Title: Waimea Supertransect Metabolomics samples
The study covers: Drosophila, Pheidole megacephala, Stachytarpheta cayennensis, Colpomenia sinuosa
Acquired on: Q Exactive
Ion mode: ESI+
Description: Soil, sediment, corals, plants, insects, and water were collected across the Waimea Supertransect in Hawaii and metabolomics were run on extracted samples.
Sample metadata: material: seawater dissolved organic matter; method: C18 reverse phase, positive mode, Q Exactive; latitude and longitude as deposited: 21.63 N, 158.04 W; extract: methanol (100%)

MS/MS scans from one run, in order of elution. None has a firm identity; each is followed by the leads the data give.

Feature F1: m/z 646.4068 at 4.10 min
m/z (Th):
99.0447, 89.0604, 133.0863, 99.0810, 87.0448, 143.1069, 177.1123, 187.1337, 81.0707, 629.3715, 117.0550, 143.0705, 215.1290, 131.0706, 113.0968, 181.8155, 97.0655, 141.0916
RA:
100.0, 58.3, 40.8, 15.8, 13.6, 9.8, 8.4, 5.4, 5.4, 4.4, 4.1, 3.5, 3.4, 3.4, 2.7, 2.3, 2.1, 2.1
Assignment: Ranked ion formulas (unconfirmed): C35H56N3O8+ 0.38. Low-mass fragments fit 99.0810 C6H11O+, 99.0447 C5H7O2+, 89.0604 C4H9O2+, 87.0448 C4H7O2+, 81.0707 C6H9+. Commonly read as 89.0604 (polyethylene glycol unit), though other structures fit.

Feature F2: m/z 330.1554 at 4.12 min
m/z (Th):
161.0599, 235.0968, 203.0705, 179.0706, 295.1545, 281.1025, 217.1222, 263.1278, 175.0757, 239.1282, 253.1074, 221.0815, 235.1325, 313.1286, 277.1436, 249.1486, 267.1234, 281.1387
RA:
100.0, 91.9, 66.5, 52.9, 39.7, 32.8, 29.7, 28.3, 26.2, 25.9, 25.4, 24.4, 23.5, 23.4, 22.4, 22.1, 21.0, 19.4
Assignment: Probably not a sample metabolite as such: calcium adduct ion, CaC10H27N4O4Na+. Confidence 0.58.

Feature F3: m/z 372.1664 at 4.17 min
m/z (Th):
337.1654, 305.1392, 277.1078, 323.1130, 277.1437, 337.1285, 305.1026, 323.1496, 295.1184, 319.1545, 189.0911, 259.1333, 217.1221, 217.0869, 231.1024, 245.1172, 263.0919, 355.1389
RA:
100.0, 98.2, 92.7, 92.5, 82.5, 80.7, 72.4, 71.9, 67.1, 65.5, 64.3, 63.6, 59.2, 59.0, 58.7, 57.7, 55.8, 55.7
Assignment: Likely formula C17H22O8 ([M+NH4]+, ion C17H26NO8+). Confidence 0.94.
Assigned peaks: 355.1389: C17H23O8+ (NH3 lost); 337.1285: C17H21O7+ (H2O + NH3 lost); 323.1130: C16H19O7+ (CH7NO lost); 305.1026: C16H17O6+ (CH9NO2 lost); 295.1184: C15H19O6+ (C2H7NO2 lost); 277.1437: C16H21O4+ (CH5NO4 lost); 277.1078: C15H17O5+ (C2H9NO3 lost); 263.0919: C14H15O5+; 259.1333: C16H19O3+; 245.1172: C15H17O3+; 231.1024: C14H15O3+; 189.0911: C12H13O2+

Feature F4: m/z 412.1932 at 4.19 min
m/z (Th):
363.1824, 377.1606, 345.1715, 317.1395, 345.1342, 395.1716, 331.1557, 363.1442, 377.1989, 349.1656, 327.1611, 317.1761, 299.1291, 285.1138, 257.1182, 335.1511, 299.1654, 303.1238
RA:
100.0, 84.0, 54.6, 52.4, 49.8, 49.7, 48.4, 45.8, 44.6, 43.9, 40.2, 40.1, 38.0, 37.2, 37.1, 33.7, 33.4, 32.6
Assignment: No annotation.

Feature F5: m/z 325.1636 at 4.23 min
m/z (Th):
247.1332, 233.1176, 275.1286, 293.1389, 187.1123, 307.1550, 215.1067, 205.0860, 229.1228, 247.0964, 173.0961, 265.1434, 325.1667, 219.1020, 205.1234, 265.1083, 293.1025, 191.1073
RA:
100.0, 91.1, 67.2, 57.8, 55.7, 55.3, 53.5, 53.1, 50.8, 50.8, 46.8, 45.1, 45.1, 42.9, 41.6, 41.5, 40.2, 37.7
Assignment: Likely formula C17H24O6 ([M+H]+, ion C17H25O6+). Confidence 0.75.
Assigned peaks: 325.1667: C17H25O6+ precursor; 307.1550: C17H23O5+ (H2O lost); 293.1389: C16H21O5+ (CH4O lost); 275.1286: C16H19O4+ (CH6O2 lost); 265.1434: C15H21O4+ (C2H4O2 lost); 265.1083: C14H17O5+ (C3H8O lost); 247.1332: C15H19O3+ (C2H6O3 lost); 247.0964: C14H15O4+ (C3H10O2 lost); 233.1176: C14H17O3+ (C3H8O3 lost); 229.1228: C15H17O2+ (C2H8O4 lost); 219.1020: C13H15O3+; 215.1067: C14H15O2+; 205.1234: C13H17O2+; 205.0860: C12H13O3+; 191.1073: C12H15O2+; 187.1123: C13H15O+; 173.0961: C12H13O+

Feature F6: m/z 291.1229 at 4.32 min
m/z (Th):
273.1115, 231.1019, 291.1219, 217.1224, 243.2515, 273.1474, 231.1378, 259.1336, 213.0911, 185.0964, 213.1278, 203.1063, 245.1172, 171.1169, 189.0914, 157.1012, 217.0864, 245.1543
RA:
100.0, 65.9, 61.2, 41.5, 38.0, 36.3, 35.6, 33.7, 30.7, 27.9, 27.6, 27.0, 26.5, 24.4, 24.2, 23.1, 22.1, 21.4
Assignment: Losses from the precursor: C2H4O2 to 231.1019, C2H2O3 to 217.1224. Low-mass fragments fit 171.1169 C13H15+, 157.1012 C12H13+.

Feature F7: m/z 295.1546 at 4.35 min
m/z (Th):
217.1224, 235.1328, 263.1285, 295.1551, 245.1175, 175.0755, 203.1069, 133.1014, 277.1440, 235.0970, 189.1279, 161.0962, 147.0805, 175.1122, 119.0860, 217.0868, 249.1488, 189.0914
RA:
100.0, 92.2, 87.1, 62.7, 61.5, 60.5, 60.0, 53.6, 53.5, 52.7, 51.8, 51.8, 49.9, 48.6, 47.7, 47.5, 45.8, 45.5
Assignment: Likely formula C16H22O5 ([M+H]+, ion C16H23O5+). Confidence 0.83.
Assigned peaks: 295.1551: C16H23O5+ precursor; 277.1440: C16H21O4+ (H2O lost); 263.1285: C15H19O4+ (CH4O lost); 249.1488: C15H21O3+ (CH2O2 lost); 245.1175: C15H17O3+ (CH6O2 lost); 235.0970: C13H15O4+ (C3H8O lost); 217.1224: C14H17O2+ (C2H6O3 lost); 217.0868: C13H13O3+ (C3H10O2 lost); 203.1069: C13H15O2+ (C3H8O3 lost); 189.1279: C13H17O+; 189.0914: C12H13O2+; 175.1122: C12H15O+; 175.0755: C11H11O2+; 161.0962: C11H13O+; 147.0805: C10H11O+; 133.1014: C10H13+; 119.0860: C9H11+

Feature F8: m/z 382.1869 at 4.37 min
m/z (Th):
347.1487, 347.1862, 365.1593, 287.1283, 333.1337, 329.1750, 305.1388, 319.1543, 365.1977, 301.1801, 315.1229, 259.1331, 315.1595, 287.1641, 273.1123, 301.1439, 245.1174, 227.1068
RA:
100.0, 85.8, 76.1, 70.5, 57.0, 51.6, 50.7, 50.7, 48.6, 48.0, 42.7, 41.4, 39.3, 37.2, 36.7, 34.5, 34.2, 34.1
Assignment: Likely formula C19H24O7 ([M+NH4]+, ion C19H28NO7+). Confidence 0.94.
Assigned peaks: 333.1337: C18H21O6+ (CH7NO lost); 319.1543: C18H23O5+ (CH5NO2 lost); 315.1229: C18H19O5+ (CH9NO2 lost); 305.1388: C17H21O5+ (C2H7NO2 lost); 301.1439: C18H21O4+ (CH7NO3 lost); 287.1283: C17H19O4+ (C2H9NO3 lost); 273.1123: C16H17O4+; 259.1331: C16H19O3+; 245.1174: C15H17O3+

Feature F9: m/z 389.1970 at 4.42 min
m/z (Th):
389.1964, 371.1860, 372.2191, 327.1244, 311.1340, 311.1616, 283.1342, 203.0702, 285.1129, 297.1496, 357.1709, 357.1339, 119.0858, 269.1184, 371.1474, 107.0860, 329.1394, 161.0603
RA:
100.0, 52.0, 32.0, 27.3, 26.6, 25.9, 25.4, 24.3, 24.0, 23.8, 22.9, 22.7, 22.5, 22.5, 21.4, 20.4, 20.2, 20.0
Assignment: Tentative composition C22H29O6+. Confidence 0.81.
Assigned peaks: 389.1964: C22H29O6+ precursor; 371.1860: C22H27O5+ (H2O lost); 357.1709: C21H25O5+ (CH4O lost); 329.1394: C19H21O5+ (C3H8O lost); 327.1244: C19H19O5+ (C3H10O lost); 297.1496: C19H21O3+ (C3H8O3 lost); 285.1129: C17H17O4+; 283.1342: C18H19O3+; 269.1184: C17H17O3+; 161.0603: C10H9O2+; 119.0858: C9H11+; 107.0860: C8H11+

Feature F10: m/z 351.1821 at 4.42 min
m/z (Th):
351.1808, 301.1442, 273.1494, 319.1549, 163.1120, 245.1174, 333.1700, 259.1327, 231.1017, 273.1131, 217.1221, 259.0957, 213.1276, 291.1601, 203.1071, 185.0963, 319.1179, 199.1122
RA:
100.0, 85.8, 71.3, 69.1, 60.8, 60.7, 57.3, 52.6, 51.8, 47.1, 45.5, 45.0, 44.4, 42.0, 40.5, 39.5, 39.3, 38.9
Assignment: Likely formula C19H26O6 ([M+H]+, ion C19H27O6+). Confidence 0.86.
Assigned peaks: 351.1808: C19H27O6+ precursor; 333.1700: C19H25O5+ (H2O lost); 319.1549: C18H23O5+ (CH4O lost); 301.1442: C18H21O4+ (CH6O2 lost); 291.1601: C17H23O4+ (C2H4O2 lost); 273.1494: C17H21O3+ (C2H6O3 lost); 273.1131: C16H17O4+ (C3H10O2 lost); 245.1174: C15H17O3+; 231.1017: C14H15O3+; 213.1276: C15H17O+; 203.1071: C13H15O2+; 199.1122: C14H15O+; 185.0963: C13H13O+; 163.1120: C11H15O+

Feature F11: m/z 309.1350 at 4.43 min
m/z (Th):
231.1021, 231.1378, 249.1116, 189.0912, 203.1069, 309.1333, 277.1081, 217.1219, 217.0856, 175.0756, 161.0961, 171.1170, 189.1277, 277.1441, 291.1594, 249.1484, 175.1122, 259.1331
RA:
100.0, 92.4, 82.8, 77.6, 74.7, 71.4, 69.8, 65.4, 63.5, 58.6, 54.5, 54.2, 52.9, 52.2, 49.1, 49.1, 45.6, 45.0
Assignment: Likely formula C16H20O6 ([M+H]+, ion C16H21O6+). Confidence 0.82.
Assigned peaks: 309.1333: C16H21O6+ precursor; 277.1081: C15H17O5+ (CH4O lost); 231.1021: C14H15O3+ (C2H6O3 lost); 203.1069: C13H15O2+; 189.1277: C13H17O+; 189.0912: C12H13O2+; 175.1122: C12H15O+; 175.0756: C11H11O2+; 171.1170: C13H15+; 161.0961: C11H13O+

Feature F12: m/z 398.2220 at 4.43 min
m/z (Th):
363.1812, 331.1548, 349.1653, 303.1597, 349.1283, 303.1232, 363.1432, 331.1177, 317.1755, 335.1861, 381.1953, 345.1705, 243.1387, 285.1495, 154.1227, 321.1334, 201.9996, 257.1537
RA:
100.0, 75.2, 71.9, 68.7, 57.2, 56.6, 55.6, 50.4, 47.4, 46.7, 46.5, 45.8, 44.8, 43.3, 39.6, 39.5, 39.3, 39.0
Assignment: Probably not a sample metabolite as such: calcium adduct ion, CaC16H39N2O4Cl+. Confidence 0.50.

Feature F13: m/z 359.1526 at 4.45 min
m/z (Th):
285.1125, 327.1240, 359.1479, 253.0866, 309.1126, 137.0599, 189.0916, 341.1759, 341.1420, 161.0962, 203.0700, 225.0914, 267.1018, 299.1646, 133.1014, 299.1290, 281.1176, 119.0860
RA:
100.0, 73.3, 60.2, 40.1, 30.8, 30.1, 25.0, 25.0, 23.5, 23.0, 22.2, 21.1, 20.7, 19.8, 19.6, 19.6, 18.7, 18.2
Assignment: Likely metal adduct ion. Confidence 0.54.

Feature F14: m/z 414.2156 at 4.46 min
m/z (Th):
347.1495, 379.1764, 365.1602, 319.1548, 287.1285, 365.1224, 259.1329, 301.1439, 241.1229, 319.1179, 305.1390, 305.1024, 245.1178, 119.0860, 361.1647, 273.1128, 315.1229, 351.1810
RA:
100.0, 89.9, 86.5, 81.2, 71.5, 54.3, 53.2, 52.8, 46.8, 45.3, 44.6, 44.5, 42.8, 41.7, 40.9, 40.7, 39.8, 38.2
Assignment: Probably not a sample metabolite as such: calcium adduct ion, CaC16H39N2O5Cl+. Confidence 0.52.

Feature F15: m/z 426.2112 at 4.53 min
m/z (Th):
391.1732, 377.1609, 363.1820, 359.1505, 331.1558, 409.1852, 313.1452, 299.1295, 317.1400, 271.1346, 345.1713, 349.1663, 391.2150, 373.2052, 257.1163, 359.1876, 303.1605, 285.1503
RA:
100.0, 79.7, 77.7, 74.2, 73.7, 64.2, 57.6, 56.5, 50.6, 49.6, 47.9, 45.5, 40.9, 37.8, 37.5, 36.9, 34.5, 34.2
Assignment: Likely formula C21H28O8 ([M+NH4]+, ion C21H32NO8+). Confidence 0.93.
Assigned peaks: 377.1609: C20H25O7+ (CH7NO lost); 363.1820: C20H27O6+ (CH5NO2 lost); 359.1505: C20H23O6+ (CH9NO2 lost); 349.1663: C19H25O6+ (C2H7NO2 lost); 345.1713: C20H25O5+ (CH7NO3 lost); 331.1558: C19H23O5+ (C2H9NO3 lost); 317.1400: C18H21O5+; 313.1452: C19H21O4+; 303.1605: C18H23O4+; 299.1295: C18H19O4+; 285.1503: C18H21O3+

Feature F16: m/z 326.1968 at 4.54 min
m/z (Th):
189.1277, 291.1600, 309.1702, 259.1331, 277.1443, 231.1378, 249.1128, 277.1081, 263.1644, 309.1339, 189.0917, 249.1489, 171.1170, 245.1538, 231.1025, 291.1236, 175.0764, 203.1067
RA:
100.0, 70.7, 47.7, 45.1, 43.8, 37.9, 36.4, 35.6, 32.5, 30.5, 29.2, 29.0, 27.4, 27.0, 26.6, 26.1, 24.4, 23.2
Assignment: Tentative composition C17H28NO5+. Confidence 0.81.
Assigned peaks: 309.1702: C17H25O5+ (NH3 lost); 291.1600: C17H23O4+ (H2O + NH3 lost); 277.1443: C16H21O4+ (CH7NO lost); 263.1644: C16H23O3+ (CH5NO2 lost); 259.1331: C16H19O3+ (CH9NO2 lost); 249.1489: C15H21O3+ (C2H7NO2 lost); 249.1128: C14H17O4+ (C3H11NO lost); 245.1538: C16H21O2+ (CH7NO3 lost); 231.1025: C14H15O3+ (C3H13NO2 lost); 189.1277: C13H17O+; 175.0764: C11H11O2+; 171.1170: C13H15+

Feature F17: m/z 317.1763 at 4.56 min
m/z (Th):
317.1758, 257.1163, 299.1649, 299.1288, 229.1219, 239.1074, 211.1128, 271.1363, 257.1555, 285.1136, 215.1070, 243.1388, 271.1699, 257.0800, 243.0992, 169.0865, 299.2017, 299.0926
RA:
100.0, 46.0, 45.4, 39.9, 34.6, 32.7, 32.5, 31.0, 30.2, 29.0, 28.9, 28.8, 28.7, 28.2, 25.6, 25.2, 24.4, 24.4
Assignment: Tentative composition C19H25O4+. This scan alone may not settle the call. Confidence 0.73.
Assigned peaks: 317.1758: C19H25O4+ precursor; 299.1649: C19H23O3+ (H2O lost); 271.1699: C18H23O2+ (CH2O2 lost); 257.1555: C17H21O2+ (C2H4O2 lost); 243.1388: C16H19O2+ (C3H6O2 lost); 239.1074: C16H15O2+ (C3H10O2 lost); 215.1070: C14H15O2+; 211.1128: C15H15O+; 169.0865: C9H13O3+

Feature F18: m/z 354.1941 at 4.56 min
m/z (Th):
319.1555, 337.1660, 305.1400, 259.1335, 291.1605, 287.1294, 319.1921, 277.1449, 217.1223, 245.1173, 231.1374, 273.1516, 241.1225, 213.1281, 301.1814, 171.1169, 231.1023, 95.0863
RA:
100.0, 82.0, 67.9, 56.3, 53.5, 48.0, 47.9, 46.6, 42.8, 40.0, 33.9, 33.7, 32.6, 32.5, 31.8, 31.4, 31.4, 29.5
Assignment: Probably not a sample metabolite as such: calcium adduct ion, CaC14H34O7+. Confidence 0.62.

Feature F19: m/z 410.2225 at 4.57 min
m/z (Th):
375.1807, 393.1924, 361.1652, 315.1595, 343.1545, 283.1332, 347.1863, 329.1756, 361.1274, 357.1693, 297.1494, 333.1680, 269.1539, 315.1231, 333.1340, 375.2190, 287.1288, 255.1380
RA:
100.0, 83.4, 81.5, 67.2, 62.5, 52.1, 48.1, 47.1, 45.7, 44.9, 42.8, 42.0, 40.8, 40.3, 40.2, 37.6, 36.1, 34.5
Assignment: Not annotated.

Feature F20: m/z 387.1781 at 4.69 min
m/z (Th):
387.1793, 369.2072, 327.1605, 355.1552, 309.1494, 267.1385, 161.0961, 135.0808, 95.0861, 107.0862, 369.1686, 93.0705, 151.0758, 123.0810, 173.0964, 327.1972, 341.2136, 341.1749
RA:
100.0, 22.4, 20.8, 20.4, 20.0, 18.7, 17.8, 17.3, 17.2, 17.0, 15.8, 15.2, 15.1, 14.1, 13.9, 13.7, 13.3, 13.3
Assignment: Tentative composition C20H28NaO6+. Confidence 0.81.
Assigned peaks: 387.1793: C20H28NaO6+ precursor; 369.1686: C20H26NaO5+ (H2O lost); 341.1749: C19H26NaO4+ (CH2O2 lost); 327.1605: C20H23O4+ (H5NaO2 lost); 309.1494: C20H21O3+ (H7NaO3 lost); 267.1385: C18H19O2+; 173.0964: C12H13O+; 161.0961: C11H13O+; 151.0758: C9H11O2+; 135.0808: C9H11O+; 123.0810: C8H11O+; 107.0862: C8H11+; 95.0861: C7H11+; 93.0705: C7H9+

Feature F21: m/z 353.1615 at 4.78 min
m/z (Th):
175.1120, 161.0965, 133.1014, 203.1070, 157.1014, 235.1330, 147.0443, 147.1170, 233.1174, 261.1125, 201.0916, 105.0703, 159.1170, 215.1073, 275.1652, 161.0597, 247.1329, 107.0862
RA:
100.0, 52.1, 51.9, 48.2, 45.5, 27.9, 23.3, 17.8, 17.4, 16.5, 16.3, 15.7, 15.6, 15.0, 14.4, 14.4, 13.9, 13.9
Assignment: Likely formula C18H24O7 ([M+H]+, ion C18H25O7+). Confidence 0.87.
Assigned peaks: 275.1652: C17H23O3+ (CH2O4 lost); 261.1125: C15H17O4+ (C3H8O3 lost); 247.1329: C15H19O3+; 235.1330: C14H19O3+; 233.1174: C14H17O3+; 215.1073: C14H15O2+; 203.1070: C13H15O2+; 201.0916: C13H13O2+; 175.1120: C12H15O+; 161.0965: C11H13O+; 161.0597: C10H9O2+; 159.1170: C12H15+; 157.1014: C12H13+; 147.1170: C11H15+; 147.0443: C9H7O2+; 133.1014: C10H13+; 107.0862: C8H11+; 105.0703: C8H9+

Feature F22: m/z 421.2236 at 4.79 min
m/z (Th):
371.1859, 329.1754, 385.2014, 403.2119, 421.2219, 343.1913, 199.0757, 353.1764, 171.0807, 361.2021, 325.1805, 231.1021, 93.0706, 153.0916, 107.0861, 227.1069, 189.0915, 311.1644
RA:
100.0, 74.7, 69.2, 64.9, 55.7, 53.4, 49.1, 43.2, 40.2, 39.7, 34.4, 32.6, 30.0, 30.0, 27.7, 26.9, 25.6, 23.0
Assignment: Tentative composition C23H33O7+. Confidence 0.57.
Assigned peaks: 421.2219: C23H33O7+ precursor; 403.2119: C23H31O6+ (H2O lost); 385.2014: C23H29O5+ (2 H2O lost); 371.1859: C22H27O5+ (CH6O2 lost); 361.2021: C21H29O5+ (C2H4O2 lost); 353.1764: C22H25O4+ (CH8O3 lost); 343.1913: C21H27O4+ (C2H6O3 lost); 329.1754: C20H25O4+ (C3H8O3 lost); 325.1805: C21H25O3+ (C2H8O4 lost); 311.1644: C20H23O3+; 231.1021: C14H15O3+; 227.1069: C15H15O2+; 199.0757: C13H11O2+; 189.0915: C12H13O2+; 171.0807: C12H11O+; 153.0916: C9H13O2+; 107.0861: C8H11+; 93.0706: C7H9+

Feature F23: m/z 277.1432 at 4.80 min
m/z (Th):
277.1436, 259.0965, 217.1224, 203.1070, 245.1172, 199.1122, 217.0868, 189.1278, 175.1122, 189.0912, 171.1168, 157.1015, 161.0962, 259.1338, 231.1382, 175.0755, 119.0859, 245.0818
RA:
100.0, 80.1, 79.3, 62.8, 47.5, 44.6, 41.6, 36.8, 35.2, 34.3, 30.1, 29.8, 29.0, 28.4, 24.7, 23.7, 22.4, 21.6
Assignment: Ion formula C16H21O4+; adduct and structure open. Confidence 1.00.
Assigned peaks: 277.1436: C16H21O4+ precursor; 259.1338: C16H19O3+ (H2O lost); 245.1172: C15H17O3+ (CH4O lost); 231.1382: C15H19O2+ (CH2O2 lost); 217.1224: C14H17O2+ (C2H4O2 lost); 217.0868: C13H13O3+ (C3H8O lost); 203.1070: C13H15O2+ (C3H6O2 lost); 199.1122: C14H15O+ (C2H6O3 lost); 189.1278: C13H17O+ (C3H4O3 lost); 189.0912: C12H13O2+ (C4H8O2 lost); 175.1122: C12H15O+; 175.0755: C11H11O2+; 171.1168: C13H15+; 161.0962: C11H13O+; 157.1015: C12H13+; 119.0859: C9H11+

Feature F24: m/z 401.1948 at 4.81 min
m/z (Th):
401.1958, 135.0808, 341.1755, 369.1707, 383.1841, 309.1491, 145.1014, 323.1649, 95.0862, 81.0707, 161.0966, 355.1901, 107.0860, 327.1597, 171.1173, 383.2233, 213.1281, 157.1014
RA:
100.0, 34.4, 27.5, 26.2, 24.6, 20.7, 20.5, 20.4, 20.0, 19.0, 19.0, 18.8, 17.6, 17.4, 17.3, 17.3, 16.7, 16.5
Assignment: Tentative composition C23H29O6+. This scan alone may not settle the call. Confidence 0.88.
Assigned peaks: 401.1958: C23H29O6+ precursor; 369.1707: C22H25O5+ (CH4O lost); 341.1755: C21H25O4+ (C2H4O2 lost); 327.1597: C20H23O4+ (C3H6O2 lost); 323.1649: C21H23O3+ (C2H6O3 lost); 309.1491: C20H21O3+ (C3H8O3 lost); 213.1281: C15H17O+; 171.1173: C13H15+; 161.0966: C11H13O+; 157.1014: C12H13+; 145.1014: C11H13+; 135.0808: C9H11O+; 107.0860: C8H11+; 95.0862: C7H11+; 81.0707: C6H9+

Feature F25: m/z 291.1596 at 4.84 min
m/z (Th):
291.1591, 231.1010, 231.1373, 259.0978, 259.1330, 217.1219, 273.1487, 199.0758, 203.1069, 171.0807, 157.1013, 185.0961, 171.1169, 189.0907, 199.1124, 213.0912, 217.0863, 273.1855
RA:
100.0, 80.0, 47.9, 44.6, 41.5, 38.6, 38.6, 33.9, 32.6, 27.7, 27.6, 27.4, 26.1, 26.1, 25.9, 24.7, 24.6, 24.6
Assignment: Ion formula C17H23O4+; adduct and structure open. Confidence 1.00.
Assigned peaks: 291.1591: C17H23O4+ precursor; 273.1487: C17H21O3+ (H2O lost); 259.1330: C16H19O3+ (CH4O lost); 217.0863: C13H13O3+ (C4H10O lost); 213.0912: C14H13O2+ (C3H10O2 lost); 203.1069: C13H15O2+ (C4H8O2 lost); 199.1124: C14H15O+ (C3H8O3 lost); 185.0961: C13H13O+; 171.1169: C13H15+; 171.0807: C12H11O+; 157.1013: C12H13+
